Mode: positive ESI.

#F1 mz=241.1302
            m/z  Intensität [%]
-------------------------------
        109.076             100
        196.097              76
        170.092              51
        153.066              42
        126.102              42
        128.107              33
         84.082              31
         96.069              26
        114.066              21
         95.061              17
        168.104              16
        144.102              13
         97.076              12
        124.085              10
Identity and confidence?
[M+H]+ of C10H16N4O3, probably Anserine, Cn1cncc1CC(NC(=O)CCN)C(=O)O. Class: Peptidomimetics. This scan alone may not settle the call. Eluted at 0.3 min.
Peak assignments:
153.066: C7H9N2O2+ (C3H8N2O lost)
128.107: C7H14NO+
126.102: C6H12N3+
114.066: C4H8N3O+
109.076: C6H9N2+
95.061: C5H7N2+
84.082: C5H10N+
Ranked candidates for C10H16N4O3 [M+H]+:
Anserine, Cn1cncc1CC(NC(=O)CCN)C(=O)O 0.90
not listed 0.10

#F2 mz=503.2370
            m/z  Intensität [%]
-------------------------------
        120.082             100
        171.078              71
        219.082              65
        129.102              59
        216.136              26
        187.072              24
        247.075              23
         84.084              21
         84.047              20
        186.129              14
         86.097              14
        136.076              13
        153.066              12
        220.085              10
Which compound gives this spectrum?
By mass alone: 120.082 C8H10N+, 86.097 C5H12N+. Possible markers: 120.082 (phenylalanine immonium). Eluted at 3.5 min.

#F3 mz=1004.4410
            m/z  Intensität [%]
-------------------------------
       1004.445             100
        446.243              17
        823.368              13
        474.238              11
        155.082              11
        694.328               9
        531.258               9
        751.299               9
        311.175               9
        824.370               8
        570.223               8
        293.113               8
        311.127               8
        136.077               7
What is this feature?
By mass alone: 136.077 C8H10NO+. Possible markers: 136.077 (tyrosine immonium). Eluted at 3.4 min.

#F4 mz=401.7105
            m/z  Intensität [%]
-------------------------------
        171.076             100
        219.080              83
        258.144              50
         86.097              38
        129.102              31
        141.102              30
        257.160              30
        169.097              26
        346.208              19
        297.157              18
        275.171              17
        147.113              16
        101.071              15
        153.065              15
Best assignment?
By mass alone: 101.071 C4H9N2O+, 86.097 C5H12N+. Possible markers: 86.097 (leucine or isoleucine immonium). Eluted at 3.0 min.

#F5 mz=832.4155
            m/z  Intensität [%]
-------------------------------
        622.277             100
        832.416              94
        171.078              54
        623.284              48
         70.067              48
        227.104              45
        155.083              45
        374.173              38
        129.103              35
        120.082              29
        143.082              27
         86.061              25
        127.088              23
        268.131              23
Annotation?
By mass alone: 143.082 C6H11N2O2+, 129.103 C6H13N2O+, 127.088 C6H11N2O+, 120.082 C8H10N+, 86.061 C4H8NO+. Possible markers: 120.082 (phenylalanine immonium). Eluted at 3.7 min.

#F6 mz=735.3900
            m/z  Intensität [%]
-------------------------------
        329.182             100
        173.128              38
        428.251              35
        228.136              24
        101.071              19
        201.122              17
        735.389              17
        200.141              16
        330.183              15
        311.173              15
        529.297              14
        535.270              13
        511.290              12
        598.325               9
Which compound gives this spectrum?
Best ion formula, uncertain: C30H55N8O13+. Eluted at 2.5 min.
Peak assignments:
735.389: C30H55N8O13+ precursor
228.136: C10H18N3O3+
200.141: C9H18N3O2+
101.071: C4H9N2O+

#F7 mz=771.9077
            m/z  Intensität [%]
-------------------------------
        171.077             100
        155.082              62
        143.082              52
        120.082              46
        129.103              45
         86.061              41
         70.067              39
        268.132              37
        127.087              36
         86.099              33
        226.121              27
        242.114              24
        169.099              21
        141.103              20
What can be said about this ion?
By mass alone: 171.077 C7H11N2O3+, 143.082 C6H11N2O2+, 129.103 C6H13N2O+, 127.087 C6H11N2O+, 120.082 C8H10N+, 86.061 C4H8NO+. Possible markers: 120.082 (phenylalanine immonium). Eluted at 3.7 min.

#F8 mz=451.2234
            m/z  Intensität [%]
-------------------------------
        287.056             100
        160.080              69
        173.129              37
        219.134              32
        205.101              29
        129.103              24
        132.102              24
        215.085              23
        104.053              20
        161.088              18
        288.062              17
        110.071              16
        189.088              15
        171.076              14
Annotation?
C18H35N4O7S+; most likely C18H34N4O7S as [M+H]+. No structure assigned. Eluted at 3.1 min.
Peak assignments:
219.134: C9H19N2O4+
215.085: C9H15N2O2S+
189.088: C7H13N2O4+
173.129: C8H17N2O2+
160.080: C7H14NOS+
132.102: C6H14NO2+
129.103: C6H13N2O+
110.071: C5H8N3+
104.053: C4H10NS+
Ranked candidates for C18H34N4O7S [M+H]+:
CSCCC(N)C(=O)NC(C(=O)NC(CO)C(=O)NC(CC(C)C)C(=O)O)C(C)O (in silico) 0.12
CCC(C)C(NC(=O)C(CO)NC(=O)C(NC(=O)C(N)CCSC)C(C)O)C(=O)O (in silico) 0.06
not listed 0.82

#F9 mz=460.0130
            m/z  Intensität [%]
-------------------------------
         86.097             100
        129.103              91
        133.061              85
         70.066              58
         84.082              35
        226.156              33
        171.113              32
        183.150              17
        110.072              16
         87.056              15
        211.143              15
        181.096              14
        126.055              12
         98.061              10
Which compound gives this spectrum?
By mass alone: 98.061 C5H8NO+, 87.056 C3H7N2O+, 86.097 C5H12N+, 84.082 C5H10N+, 70.066 C4H8N+. Possible markers: 86.097 (leucine or isoleucine immonium), 84.082 (lysine or pipecolate immonium), 70.066 (proline immonium). Eluted at 3.1 min.

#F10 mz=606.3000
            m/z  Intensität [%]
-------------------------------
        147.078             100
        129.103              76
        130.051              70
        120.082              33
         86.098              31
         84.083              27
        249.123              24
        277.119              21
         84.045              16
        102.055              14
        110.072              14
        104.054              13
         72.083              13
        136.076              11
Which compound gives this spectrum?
Best ion formula, uncertain: C29H44N5O7S+. This spectrum alone may not be enough to confirm it. Eluted at 3.8 min.
Peak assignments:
277.119: C14H17N2O4+
147.078: C5H11N2O3+
136.076: C8H10NO+
130.051: C5H8NO3+
129.103: C6H13N2O+
120.082: C8H10N+
110.072: C5H8N3+
104.054: C4H10NS+
102.055: C4H8NO2+
86.098: C5H12N+
84.045: C4H6NO+

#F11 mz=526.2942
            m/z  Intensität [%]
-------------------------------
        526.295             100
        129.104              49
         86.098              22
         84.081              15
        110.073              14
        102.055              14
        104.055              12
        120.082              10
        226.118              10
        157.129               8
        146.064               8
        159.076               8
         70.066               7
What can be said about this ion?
By mass alone: 129.104 C6H13N2O+, 120.082 C8H10N+, 102.055 C4H8NO2+, 84.081 C5H10N+, 70.066 C4H8N+. Possible markers: 120.082 (phenylalanine immonium), 84.081 (lysine or pipecolate immonium). Eluted at 3.5 min.

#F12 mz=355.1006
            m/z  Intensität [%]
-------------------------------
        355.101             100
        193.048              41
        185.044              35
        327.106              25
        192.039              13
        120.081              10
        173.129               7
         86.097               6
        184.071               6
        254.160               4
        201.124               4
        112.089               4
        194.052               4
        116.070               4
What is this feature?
Neutral losses: CO to 327.106, C6H10O5 to 193.048. By mass alone: 120.081 C8H10N+, 116.070 C5H10NO2+, 86.097 C5H12N+. Possible markers: 120.081 (phenylalanine immonium). Eluted at 3.3 min.

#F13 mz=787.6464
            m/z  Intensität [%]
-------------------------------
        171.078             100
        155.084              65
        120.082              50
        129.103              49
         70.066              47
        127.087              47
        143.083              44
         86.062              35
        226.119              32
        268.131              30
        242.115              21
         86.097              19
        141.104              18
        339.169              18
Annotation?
By mass alone: 141.104 C7H13N2O+, 120.082 C8H10N+, 86.097 C5H12N+, 70.066 C4H8N+. Possible markers: 120.082 (phenylalanine immonium), 86.097 (leucine or isoleucine immonium), 70.066 (proline immonium). Eluted at 3.6 min.

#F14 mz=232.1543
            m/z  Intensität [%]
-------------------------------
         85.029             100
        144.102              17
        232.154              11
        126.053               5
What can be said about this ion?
Best ion formula, uncertain: C11H22NO4+. Eluted at 0.9 min.
Peak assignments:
232.154: C11H22NO4+ precursor
144.102: C7H14NO2+ (C4H8O2 lost)
85.029: C4H5O2+

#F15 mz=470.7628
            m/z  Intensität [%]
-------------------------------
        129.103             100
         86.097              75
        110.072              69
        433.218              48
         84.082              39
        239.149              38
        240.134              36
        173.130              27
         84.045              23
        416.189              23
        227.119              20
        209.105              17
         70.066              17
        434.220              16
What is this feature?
By mass alone: 110.072 C5H8N3+, 86.097 C5H12N+, 84.082 C5H10N+, 84.045 C4H6NO+, 70.066 C4H8N+. Possible markers: 110.072 (histidine immonium), 86.097 (leucine or isoleucine immonium), 84.082 (lysine or pipecolate immonium). Eluted at 3.2 min.

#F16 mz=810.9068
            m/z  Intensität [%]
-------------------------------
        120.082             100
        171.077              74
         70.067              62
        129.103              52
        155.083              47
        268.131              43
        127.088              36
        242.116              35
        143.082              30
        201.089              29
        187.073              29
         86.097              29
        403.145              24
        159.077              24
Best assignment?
By mass alone: 171.077 C7H11N2O3+, 159.077 C6H11N2O3+, 143.082 C6H11N2O2+, 127.088 C6H11N2O+, 120.082 C8H10N+, 86.097 C5H12N+. Possible markers: 120.082 (phenylalanine immonium), 86.097 (leucine or isoleucine immonium). Eluted at 3.8 min.

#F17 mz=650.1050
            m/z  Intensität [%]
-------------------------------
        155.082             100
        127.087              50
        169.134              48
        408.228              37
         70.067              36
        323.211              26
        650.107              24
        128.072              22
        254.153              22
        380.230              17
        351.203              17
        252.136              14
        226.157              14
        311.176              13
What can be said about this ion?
By mass alone: 128.072 C6H10NO2+. Eluted at 3.5 min.

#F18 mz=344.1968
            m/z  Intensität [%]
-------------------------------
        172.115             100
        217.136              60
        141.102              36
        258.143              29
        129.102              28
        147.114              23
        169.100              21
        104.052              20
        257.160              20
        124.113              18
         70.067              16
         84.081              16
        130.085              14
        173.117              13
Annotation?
By mass alone: 147.114 C6H15N2O2+, 124.113 C8H14N+, 84.081 C5H10N+. Possible markers: 84.081 (lysine or pipecolate immonium). Eluted at 2.2 min.

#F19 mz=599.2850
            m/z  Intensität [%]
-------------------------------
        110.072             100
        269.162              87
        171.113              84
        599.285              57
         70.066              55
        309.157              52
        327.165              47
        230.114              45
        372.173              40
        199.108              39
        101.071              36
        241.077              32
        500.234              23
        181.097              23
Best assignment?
By mass alone: 101.071 C4H9N2O+, 70.066 C4H8N+. Possible markers: 70.066 (proline immonium). Eluted at 3.3 min.

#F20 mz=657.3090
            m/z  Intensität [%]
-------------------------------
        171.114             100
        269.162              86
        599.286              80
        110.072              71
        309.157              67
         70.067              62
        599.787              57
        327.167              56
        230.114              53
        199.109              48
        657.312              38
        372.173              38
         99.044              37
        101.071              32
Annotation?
By mass alone: 101.071 C4H9N2O+. Eluted at 3.2 min.

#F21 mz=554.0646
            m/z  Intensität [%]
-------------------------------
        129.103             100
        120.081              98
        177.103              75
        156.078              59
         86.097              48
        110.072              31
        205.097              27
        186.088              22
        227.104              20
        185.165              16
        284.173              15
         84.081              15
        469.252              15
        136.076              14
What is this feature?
By mass alone: 129.103 C6H13N2O+, 120.081 C8H10N+, 110.072 C5H8N3+, 86.097 C5H12N+, 84.081 C5H10N+. Possible markers: 120.081 (phenylalanine immonium), 110.072 (histidine immonium), 86.097 (leucine or isoleucine immonium). Eluted at 4.1 min.

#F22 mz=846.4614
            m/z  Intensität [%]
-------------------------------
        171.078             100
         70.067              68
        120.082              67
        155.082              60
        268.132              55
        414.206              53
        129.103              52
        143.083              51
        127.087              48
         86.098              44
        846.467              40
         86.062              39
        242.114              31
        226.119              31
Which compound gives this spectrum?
By mass alone: 129.103 C6H13N2O+, 120.082 C8H10N+, 86.098 C5H12N+. Possible markers: 120.082 (phenylalanine immonium), 86.098 (leucine or isoleucine immonium). Eluted at 3.8 min.

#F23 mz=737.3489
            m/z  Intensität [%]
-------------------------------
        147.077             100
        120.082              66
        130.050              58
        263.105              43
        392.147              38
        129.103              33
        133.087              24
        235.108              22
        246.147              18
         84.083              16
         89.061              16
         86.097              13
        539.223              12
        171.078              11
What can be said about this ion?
By mass alone: 147.077 C5H11N2O3+, 133.087 C6H13O3+, 130.050 C5H8NO3+, 129.103 C6H13N2O+, 120.082 C8H10N+, 89.061 C4H9O2+, 86.097 C5H12N+. Possible markers: 133.087 (polyethylene glycol unit), 120.082 (phenylalanine immonium), 89.061 (polyethylene glycol unit). Eluted at 4.2 min.

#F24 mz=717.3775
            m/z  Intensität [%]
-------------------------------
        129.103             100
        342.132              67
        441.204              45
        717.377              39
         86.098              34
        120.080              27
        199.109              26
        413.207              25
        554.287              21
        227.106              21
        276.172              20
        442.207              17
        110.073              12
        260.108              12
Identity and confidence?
By mass alone: 129.103 C6H13N2O+, 86.098 C5H12N+. Possible markers: 86.098 (leucine or isoleucine immonium). Eluted at 4.2 min.

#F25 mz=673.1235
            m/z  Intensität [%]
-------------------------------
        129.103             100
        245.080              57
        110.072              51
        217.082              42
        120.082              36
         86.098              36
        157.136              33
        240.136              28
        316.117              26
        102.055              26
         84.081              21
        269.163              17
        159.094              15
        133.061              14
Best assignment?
By mass alone: 120.082 C8H10N+, 110.072 C5H8N3+, 102.055 C4H8NO2+, 86.098 C5H12N+, 84.081 C5H10N+. Possible markers: 120.082 (phenylalanine immonium), 110.072 (histidine immonium), 86.098 (leucine or isoleucine immonium). Eluted at 4.3 min.

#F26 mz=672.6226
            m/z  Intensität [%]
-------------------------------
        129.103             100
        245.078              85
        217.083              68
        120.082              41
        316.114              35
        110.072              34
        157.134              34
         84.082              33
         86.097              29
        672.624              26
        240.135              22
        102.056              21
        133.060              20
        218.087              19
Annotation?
By mass alone: 120.082 C8H10N+, 102.056 C4H8NO2+, 86.097 C5H12N+, 84.082 C5H10N+. Possible markers: 120.082 (phenylalanine immonium), 86.097 (leucine or isoleucine immonium), 84.082 (lysine or pipecolate immonium). Eluted at 4.3 min.

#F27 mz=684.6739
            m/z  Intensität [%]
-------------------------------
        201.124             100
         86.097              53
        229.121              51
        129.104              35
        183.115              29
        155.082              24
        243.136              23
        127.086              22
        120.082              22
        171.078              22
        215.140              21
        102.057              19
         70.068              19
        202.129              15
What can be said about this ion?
By mass alone: 129.104 C6H13N2O+, 120.082 C8H10N+, 86.097 C5H12N+. Possible markers: 120.082 (phenylalanine immonium), 86.097 (leucine or isoleucine immonium). Eluted at 3.8 min.

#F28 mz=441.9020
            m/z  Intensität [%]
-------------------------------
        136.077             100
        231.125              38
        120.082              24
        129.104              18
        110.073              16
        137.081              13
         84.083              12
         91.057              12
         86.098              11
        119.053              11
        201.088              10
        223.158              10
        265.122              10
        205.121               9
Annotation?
By mass alone: 136.077 C8H10NO+, 129.104 C6H13N2O+, 120.082 C8H10N+, 86.098 C5H12N+. Possible markers: 136.077 (tyrosine immonium), 120.082 (phenylalanine immonium). Eluted at 3.7 min.

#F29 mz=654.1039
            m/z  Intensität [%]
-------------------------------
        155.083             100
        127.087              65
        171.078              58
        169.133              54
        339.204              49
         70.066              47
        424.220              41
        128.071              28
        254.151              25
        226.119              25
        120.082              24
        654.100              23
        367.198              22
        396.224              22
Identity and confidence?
By mass alone: 120.082 C8H10N+, 70.066 C4H8N+. Possible markers: 120.082 (phenylalanine immonium), 70.066 (proline immonium). Eluted at 3.5 min.

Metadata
Source given for the study: food metagenome
Mass spectrometer: maXis
Preparation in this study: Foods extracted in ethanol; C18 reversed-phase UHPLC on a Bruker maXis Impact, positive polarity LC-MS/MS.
Material: food
Method: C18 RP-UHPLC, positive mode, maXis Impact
Dose: 10x dilution
Extract: ethanol
Title: FOOD Project - Plate 1
Keywords: Global FoodOmics, plate_1, simple and complex
